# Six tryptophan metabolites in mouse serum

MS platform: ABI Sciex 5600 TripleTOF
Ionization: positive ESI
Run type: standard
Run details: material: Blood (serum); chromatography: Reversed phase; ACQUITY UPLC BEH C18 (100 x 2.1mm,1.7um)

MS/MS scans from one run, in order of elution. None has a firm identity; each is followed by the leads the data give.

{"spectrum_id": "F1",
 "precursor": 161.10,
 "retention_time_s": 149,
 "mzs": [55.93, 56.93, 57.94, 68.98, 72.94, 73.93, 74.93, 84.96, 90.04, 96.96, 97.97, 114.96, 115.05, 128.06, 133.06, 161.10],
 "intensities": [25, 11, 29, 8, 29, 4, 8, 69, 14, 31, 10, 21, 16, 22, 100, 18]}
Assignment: Likely inorganic or metal-containing ion. This scan alone may not settle the call. The spectrum may be mixed.

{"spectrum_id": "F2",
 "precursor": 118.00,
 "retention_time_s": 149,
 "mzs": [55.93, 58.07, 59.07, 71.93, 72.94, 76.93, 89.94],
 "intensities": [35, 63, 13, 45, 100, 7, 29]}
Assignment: Likely inorganic or metal-containing ion. This scan alone may not settle the call.

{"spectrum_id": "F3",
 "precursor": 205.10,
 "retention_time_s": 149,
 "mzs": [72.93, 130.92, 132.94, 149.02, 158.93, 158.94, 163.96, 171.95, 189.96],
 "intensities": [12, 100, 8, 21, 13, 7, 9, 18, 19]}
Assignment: Likely inorganic or metal-containing ion. This scan alone may not settle the call.
